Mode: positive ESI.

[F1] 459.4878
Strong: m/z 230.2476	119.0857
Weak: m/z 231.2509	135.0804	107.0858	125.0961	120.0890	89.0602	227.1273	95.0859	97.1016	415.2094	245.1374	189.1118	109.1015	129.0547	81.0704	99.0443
Assigned ions: 230.2476 C14H32NO+, 107.0858 C8H11+. Ion formula probably C28H63N2O2+. Confidence 0.68. It comes off at 4.9 min.

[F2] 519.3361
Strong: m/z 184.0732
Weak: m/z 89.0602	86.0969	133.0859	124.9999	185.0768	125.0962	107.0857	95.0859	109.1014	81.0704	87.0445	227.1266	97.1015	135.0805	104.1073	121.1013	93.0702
Fragments with one fitting formula: 89.0602 C4H9O2+, 86.0969 C5H12N+. No confident formula. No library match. It comes off at 5.0 min.

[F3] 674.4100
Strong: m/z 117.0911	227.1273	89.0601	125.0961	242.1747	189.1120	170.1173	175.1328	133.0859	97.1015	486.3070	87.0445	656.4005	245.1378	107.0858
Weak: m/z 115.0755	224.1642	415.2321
Losses from the precursor: H2O to 656.4005. Peaks explained: 242.1747 C13H24NO3+, 227.1273 C12H19O4+, 117.0911 C6H13O2+, 89.0601 C4H9O2+. Ion formula probably C34H60NO12+. Confidence 0.61. It comes off at 4.9 min.

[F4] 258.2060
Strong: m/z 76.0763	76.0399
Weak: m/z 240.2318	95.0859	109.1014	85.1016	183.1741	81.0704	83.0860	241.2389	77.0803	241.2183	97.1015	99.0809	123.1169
Losses from the precursor: C2H5NO2 to 183.1741. Assigned ions: 109.1014 C8H13+, 95.0859 C7H11+, 76.0763 C3H10NO+, 76.0399 C2H6NO2+. Likely N-Lauroylglycine, CCCCCCCCCCCC(=O)NCC(=O)O or a close isomer (C14H27NO3, [M+H]+). Class: Carboxylic acids and derivatives. Confidence 0.80. It comes off at 5.1 min.
Ranked candidates for C14H27NO3 [M+H]+: 0.80 N-Lauroylglycine, CCCCCCCCCCCC(=O)NCC(=O)O | 0.20 other

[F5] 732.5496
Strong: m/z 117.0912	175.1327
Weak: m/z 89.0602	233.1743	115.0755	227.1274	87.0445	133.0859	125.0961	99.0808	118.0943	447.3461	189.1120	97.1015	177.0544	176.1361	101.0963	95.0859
Fragments: 233.1743 C12H25O4+, 227.1274 C12H19O4+, 175.1327 C9H19O3+, 117.0912 C6H13O2+, 115.0755 C6H11O2+, 89.0602 C4H9O2+. Tentatively PPG (12), CC(O)COC(C)COC(C)COC(C)COC(C)COC(C)COC(C)COC(C)COC(C)COC(C)COC(C)COC(C)CO (C36H74O13, [M+NH4]+). Class: Organooxygen compounds. Confidence 0.70. It comes off at 5.0 min.
Ranked candidates for C36H74O13 [M+NH4]+: 0.70 PPG (12), CC(O)COC(C)COC(C)COC(C)COC(C)COC(C)COC(C)COC(C)COC(C)COC(C)COC(C)COC(C)CO | 0.05 OCCCOCCCOCCCOCCCOCCCOCCCOCCCOCCCOCCCOCCCOCCCOCCCO | 0.25 other

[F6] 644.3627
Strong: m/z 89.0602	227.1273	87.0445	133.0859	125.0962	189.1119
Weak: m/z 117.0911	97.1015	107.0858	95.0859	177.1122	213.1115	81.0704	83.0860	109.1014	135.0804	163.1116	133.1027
Candidate ion formulas, none certain: C32H54NO12+ (score 0.59, explains 93%). The first would be C32H50O12 as [M+NH4]+. Assuming C32H54NO12+: fragment formulas: 227.1273 C12H19O4+, 189.1119 C9H17O4+, 89.0602 C4H9O2+, 87.0445 C4H7O2+. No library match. It comes off at 5.0 min.

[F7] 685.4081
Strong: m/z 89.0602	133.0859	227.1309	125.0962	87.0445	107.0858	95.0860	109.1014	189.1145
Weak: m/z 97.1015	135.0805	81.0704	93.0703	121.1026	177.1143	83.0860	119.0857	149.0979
Fragments with one fitting formula: 107.0858 C8H11+, 89.0602 C4H9O2+, 87.0445 C4H7O2+. No confident formula. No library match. It comes off at 5.0 min.

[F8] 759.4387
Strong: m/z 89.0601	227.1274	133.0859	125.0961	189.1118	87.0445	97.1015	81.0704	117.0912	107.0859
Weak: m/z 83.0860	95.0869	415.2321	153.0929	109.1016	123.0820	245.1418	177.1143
Fragments with one fitting formula: 97.1015 C7H13+, 89.0601 C4H9O2+, 87.0445 C4H7O2+. No confident formula. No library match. It comes off at 5.0 min.

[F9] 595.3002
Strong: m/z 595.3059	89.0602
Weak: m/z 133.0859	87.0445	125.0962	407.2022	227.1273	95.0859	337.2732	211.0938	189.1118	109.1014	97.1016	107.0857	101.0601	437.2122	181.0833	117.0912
Fragments with one fitting formula: 95.0859 C7H11+, 89.0602 C4H9O2+, 87.0445 C4H7O2+. No confident formula. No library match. It comes off at 4.9 min.

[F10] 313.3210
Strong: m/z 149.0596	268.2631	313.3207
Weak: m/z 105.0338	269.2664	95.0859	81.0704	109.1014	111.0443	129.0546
Losses from the precursor: C2H7N to 268.2631. Peaks explained: 268.2631 C17H34NO+, 95.0859 C7H11+. Ion formula probably C19H41N2O+. Much of the strong signal is not assigned to this ion. It comes off at 5.0 min.

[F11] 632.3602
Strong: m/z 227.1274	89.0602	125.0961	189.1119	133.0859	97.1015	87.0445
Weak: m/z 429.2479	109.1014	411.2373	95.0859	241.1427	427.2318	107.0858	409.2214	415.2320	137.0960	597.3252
Losses from the precursor: H2O + NH3 to 597.3252. Candidate ion formulas, none certain: C35H54NO7S+ (score 0.54, explains 100%). The first would be C35H53NO7S as [M+H]+. Assuming C35H54NO7S+: fragments: 227.1274 C12H19O4+, 189.1119 C9H17O4+, 97.1015 C7H13+. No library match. It comes off at 5.0 min.

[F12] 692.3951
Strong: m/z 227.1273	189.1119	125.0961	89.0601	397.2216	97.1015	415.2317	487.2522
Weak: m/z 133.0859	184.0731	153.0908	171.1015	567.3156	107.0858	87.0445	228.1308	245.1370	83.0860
Fragments with one fitting formula: 107.0858 C8H11+, 97.1015 C7H13+, 89.0601 C4H9O2+. No confident formula. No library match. It comes off at 5.0 min.

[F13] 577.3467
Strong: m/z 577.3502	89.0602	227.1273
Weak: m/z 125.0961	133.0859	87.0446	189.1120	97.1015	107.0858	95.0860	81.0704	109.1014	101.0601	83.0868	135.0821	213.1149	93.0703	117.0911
Fragments with one fitting formula: 97.1015 C7H13+, 89.0602 C4H9O2+, 87.0446 C4H7O2+. Candidate ion formulas, none certain: C31H49N2O8+ (score 0.11, explains 88%). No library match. It comes off at 4.9 min.

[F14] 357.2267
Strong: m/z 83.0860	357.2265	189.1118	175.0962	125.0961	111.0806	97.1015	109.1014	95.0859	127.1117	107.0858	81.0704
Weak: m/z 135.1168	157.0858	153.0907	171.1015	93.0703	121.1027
Ion formula probably C19H33O6+. The call may need more than this one scan. Confidence 0.70. It comes off at 4.9 min.

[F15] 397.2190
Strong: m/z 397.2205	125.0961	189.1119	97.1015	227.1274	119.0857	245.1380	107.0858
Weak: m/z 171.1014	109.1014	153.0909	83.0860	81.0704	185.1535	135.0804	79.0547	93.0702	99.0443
Fragments with one fitting formula: 119.0857 C9H11+, 107.0858 C8H11+, 97.1015 C7H13+. Candidate ion formulas, none certain: C19H34NaO7+ (score 0.23, explains 97%). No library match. It comes off at 4.9 min.

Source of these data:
Source given for the study: environmental samples
MS platform: Q Exactive
This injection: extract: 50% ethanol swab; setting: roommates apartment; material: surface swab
Dataset: MS Human Habitat Group 4
Accession: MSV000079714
